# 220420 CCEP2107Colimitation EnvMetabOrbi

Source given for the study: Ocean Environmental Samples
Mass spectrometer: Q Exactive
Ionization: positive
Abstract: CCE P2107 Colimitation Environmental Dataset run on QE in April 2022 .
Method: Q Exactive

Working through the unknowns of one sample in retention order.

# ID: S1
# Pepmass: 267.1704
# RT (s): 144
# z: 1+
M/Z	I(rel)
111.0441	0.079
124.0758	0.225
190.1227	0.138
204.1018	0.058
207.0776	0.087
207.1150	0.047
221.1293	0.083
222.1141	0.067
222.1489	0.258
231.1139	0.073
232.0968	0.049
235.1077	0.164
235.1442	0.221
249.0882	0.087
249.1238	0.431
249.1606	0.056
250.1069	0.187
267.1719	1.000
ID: Composition C14H23N2O3+; not identified further.
Peaks: 111.0441 = C6H7O2+; 124.0758 = C7H10NO+; 190.1227 = C12H16NO+ loss of C2H7NO2; 204.1018 = C12H14NO2+ loss of C2H9NO; 221.1293 = C12H17N2O2+ loss of C2H6O; 222.1489 = C13H20NO2+ loss of CH3NO; 235.1442 = C13H19N2O2+ loss of CH4O; 249.1606 = C14H21N2O2+ loss of H2O; 267.1719 = precursor

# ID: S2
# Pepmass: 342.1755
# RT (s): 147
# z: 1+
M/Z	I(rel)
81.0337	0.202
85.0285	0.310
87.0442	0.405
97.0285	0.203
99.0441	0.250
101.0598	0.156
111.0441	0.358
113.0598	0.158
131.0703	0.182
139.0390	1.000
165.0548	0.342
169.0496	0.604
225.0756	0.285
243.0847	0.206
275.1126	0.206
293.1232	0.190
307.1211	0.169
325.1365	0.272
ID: Likely formula C13H24O9 ([M+NH4]+, ion C13H28NO9+).
Peaks: 81.0337 = C5H5O+; 85.0285 = C4H5O2+; 87.0442 = C4H7O2+; 97.0285 = C5H5O2+; 99.0441 = C5H7O2+; 101.0598 = C5H9O2+; 111.0441 = C6H7O2+; 113.0598 = C6H9O2+; 131.0703 = C6H11O3+; 139.0390 = C7H7O3+; 165.0548 = C9H9O3+; 169.0496 = C8H9O4+; 225.0756 = C11H13O5+; 275.1126 = C12H19O7+ loss of CH9NO2; 293.1232 = C12H21O8+ loss of CH7NO

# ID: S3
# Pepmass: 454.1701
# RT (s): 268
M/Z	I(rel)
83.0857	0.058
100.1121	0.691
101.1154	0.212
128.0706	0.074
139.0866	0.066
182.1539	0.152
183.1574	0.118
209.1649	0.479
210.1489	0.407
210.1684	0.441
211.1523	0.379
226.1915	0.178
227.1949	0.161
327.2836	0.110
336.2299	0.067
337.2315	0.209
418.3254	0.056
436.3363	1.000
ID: Best ion formula, uncertain: C21H28NO10+. This ion alone may not settle the call.

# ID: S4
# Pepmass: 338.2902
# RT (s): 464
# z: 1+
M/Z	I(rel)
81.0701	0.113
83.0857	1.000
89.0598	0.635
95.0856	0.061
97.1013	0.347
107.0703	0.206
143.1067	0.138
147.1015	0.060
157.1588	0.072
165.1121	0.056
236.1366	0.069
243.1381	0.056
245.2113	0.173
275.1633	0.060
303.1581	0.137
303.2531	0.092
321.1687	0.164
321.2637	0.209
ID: [M+NH4]+ of C17H36O5; a weak lead is 11-[2-[2-(2-hydroxyethoxy)ethoxy]ethoxy]undecan-1-ol, OCCCCCCCCCCCOCCOCCOCCO or something close to it.
Peaks: 81.0701 = C6H9+; 83.0857 = C6H11+; 95.0856 = C7H11+; 97.1013 = C7H13+; 107.0703 = C4H11O3+; 143.1067 = C8H15O2+; 147.1015 = C7H15O3+; 157.1588 = C10H21O+; 165.1121 = C7H17O4+; 245.2113 = C14H29O3+ loss of C3H11NO2; 303.2531 = C17H35O4+ loss of H2O + NH3; 321.2637 = C17H37O5+ loss of NH3

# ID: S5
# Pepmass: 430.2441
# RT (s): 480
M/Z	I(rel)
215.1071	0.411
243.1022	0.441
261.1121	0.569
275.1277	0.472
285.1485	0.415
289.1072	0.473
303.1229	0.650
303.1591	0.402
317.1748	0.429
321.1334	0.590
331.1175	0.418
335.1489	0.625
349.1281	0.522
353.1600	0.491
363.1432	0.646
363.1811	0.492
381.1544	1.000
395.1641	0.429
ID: Best ion formula, uncertain: C21H36NO8+.
Peaks: 215.1071 = C14H15O2+; 285.1485 = C18H21O3+; 303.1591 = C18H23O4+; 317.1748 = C19H25O4+; 335.1489 = C18H23O6+ loss of C3H13NO2; 353.1600 = C18H25O7+ loss of C3H11NO; 363.1811 = C20H27O6+ loss of CH9NO2

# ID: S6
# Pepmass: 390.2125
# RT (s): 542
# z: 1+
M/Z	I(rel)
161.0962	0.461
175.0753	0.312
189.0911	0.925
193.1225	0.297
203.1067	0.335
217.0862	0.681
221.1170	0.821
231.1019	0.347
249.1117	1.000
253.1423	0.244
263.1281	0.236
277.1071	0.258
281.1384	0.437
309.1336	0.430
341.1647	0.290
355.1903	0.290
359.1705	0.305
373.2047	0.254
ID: Best ion formula, uncertain: C18H32NO8+.
Peaks: 161.0962 = C11H13O+; 175.0753 = C11H11O2+; 189.0911 = C12H13O2+; 193.1225 = C12H17O2+; 203.1067 = C13H15O2+; 263.1281 = C15H19O4+; 277.1071 = C15H17O5+; 281.1384 = C15H21O5+; 309.1336 = C16H21O6+ loss of C2H11NO2; 359.1705 = C17H27O8+ loss of CH5N

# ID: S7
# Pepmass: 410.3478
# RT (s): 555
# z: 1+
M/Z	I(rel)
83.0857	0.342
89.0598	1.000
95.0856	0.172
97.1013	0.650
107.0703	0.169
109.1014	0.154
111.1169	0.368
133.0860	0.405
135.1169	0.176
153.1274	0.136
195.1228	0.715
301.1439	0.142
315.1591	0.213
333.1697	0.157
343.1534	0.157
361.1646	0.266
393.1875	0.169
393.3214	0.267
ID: Best ion formula, uncertain: C21H48NO6+.
Peaks: 83.0857 = C6H11+; 95.0856 = C7H11+; 97.1013 = C7H13+; 107.0703 = C4H11O3+; 109.1014 = C8H13+; 111.1169 = C8H15+; 135.1169 = C10H15+; 153.1274 = C10H17O+; 195.1228 = C8H19O5+; 393.3214 = C21H45O6+ loss of NH3

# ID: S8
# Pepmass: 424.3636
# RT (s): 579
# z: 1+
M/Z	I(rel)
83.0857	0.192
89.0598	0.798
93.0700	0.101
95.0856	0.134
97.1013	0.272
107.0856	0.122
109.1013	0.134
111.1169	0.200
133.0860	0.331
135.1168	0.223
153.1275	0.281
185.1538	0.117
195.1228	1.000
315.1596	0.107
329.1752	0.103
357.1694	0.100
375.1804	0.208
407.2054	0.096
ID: [M+NH4]+ of C22H46O6; a weak lead is Laureth-5, CCCCCCCCCCCCOCCOCCOCCOCCOCCO or something close to it.
Peaks: 83.0857 = C6H11+; 93.0700 = C7H9+; 95.0856 = C7H11+; 97.1013 = C7H13+; 107.0856 = C8H11+; 109.1013 = C8H13+; 111.1169 = C8H15+; 135.1168 = C10H15+; 153.1275 = C10H17O+; 185.1538 = C11H21O2+; 195.1228 = C8H19O5+

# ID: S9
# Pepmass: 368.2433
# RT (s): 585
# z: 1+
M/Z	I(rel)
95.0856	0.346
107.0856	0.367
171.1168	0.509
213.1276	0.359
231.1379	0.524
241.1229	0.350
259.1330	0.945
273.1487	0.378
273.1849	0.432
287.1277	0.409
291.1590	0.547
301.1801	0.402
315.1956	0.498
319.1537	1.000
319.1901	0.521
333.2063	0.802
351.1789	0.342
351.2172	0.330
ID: Likely formula C20H30O5 ([M+NH4]+, ion C20H34NO5+).
Peaks: 95.0856 = C7H11+; 107.0856 = C8H11+; 171.1168 = C13H15+; 273.1487 = C17H21O3+ loss of C3H13NO2; 273.1849 = C18H25O2+ loss of C2H9NO3; 291.1590 = C17H23O4+ loss of C3H11NO; 301.1801 = C19H25O3+ loss of CH9NO2; 315.1956 = C20H27O3+ loss of 2 H2O + NH3; 319.1901 = C19H27O4+ loss of CH7NO; 333.2063 = C20H29O4+ loss of H2O + NH3; 351.2172 = C20H31O5+ loss of NH3

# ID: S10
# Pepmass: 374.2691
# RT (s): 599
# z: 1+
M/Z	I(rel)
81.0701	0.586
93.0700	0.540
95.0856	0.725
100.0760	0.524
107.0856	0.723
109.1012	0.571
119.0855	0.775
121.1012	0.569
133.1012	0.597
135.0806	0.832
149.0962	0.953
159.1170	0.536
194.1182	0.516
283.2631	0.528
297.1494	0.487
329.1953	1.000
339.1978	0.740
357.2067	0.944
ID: Best ion formula, uncertain: C23H36NO3+.
Peaks: 81.0701 = C6H9+; 93.0700 = C7H9+; 95.0856 = C7H11+; 100.0760 = C5H10NO+; 107.0856 = C8H11+; 109.1012 = C8H13+; 119.0855 = C9H11+; 121.1012 = C9H13+; 133.1012 = C10H13+; 135.0806 = C9H11O+; 149.0962 = C10H13O+; 159.1170 = C12H15+; 194.1182 = C11H16NO2+

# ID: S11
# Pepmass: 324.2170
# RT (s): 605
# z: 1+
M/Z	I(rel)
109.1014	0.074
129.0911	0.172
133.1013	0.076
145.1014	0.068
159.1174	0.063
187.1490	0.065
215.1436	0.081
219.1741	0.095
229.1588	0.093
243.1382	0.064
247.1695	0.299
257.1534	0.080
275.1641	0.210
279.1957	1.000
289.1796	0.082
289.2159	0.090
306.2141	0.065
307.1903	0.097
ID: Best ion formula, uncertain: C18H30NO4+. A better scan would help confirm this.
Peaks: 109.1014 = C8H13+; 129.0911 = C7H13O2+; 133.1013 = C10H13+; 145.1014 = C11H13+; 159.1174 = C12H15+; 187.1490 = C14H19+; 215.1436 = C15H19O+; 219.1741 = C15H23O+; 229.1588 = C16H21O+ loss of C2H9NO3; 243.1382 = C16H19O2+ loss of C2H11NO2; 247.1695 = C16H23O2+ loss of C2H7NO2; 257.1534 = C17H21O2+ loss of CH9NO2; 275.1641 = C17H23O3+ loss of CH7NO; 279.1957 = C17H27O3+ loss of CH3NO; 289.1796 = C18H25O3+ loss of H2O + NH3; 307.1903 = C18H27O4+ loss of NH3

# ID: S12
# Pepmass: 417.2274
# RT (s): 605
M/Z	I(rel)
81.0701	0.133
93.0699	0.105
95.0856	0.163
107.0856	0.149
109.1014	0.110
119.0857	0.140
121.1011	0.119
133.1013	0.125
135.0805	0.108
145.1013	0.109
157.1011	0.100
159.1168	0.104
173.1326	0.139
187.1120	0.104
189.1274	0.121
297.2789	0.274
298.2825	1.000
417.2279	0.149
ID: Best ion formula, uncertain: C24H33O6+.
Peaks: 81.0701 = C6H9+; 93.0699 = C7H9+; 95.0856 = C7H11+; 107.0856 = C8H11+; 109.1014 = C8H13+; 119.0857 = C9H11+; 121.1011 = C9H13+; 133.1013 = C10H13+; 135.0805 = C9H11O+; 145.1013 = C11H13+; 157.1011 = C12H13+; 159.1168 = C12H15+; 173.1326 = C13H17+; 187.1120 = C13H15O+; 189.1274 = C13H17O+; 417.2279 = precursor

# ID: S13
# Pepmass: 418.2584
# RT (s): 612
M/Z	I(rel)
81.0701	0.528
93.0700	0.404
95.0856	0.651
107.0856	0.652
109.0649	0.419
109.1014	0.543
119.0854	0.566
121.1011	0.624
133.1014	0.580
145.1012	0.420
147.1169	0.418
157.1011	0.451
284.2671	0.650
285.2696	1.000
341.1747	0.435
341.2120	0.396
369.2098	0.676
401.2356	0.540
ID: Best ion formula, uncertain: C24H36NO5+.
Peaks: 81.0701 = C6H9+; 93.0700 = C7H9+; 95.0856 = C7H11+; 107.0856 = C8H11+; 109.0649 = C7H9O+; 109.1014 = C8H13+; 119.0854 = C9H11+; 121.1011 = C9H13+; 133.1014 = C10H13+; 145.1012 = C11H13+; 147.1169 = C11H15+; 157.1011 = C12H13+; 341.1747 = C21H25O4+ loss of C3H11NO; 341.2120 = C22H29O3+ loss of C2H7NO2

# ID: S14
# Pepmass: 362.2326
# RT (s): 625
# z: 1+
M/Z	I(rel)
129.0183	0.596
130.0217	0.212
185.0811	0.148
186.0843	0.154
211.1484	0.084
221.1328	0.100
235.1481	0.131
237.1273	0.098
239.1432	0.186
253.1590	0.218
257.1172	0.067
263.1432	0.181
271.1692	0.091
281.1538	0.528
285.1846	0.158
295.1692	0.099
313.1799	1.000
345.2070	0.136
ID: Best ion formula, uncertain: C21H32NO4+.
Peaks: 129.0183 = C5H5O4+; 185.0811 = C9H13O4+; 211.1484 = C16H19+; 235.1481 = C18H19+; 253.1590 = C18H21O+; 263.1432 = C19H19O+ loss of C2H13NO3; 271.1692 = C18H23O2+ loss of C3H9NO2; 281.1538 = C19H21O2+ loss of C2H11NO2; 285.1846 = C19H25O2+ loss of C2H7NO2; 295.1692 = C20H23O2+ loss of CH9NO2; 313.1799 = C20H25O3+ loss of CH7NO; 345.2070 = C21H29O4+ loss of NH3
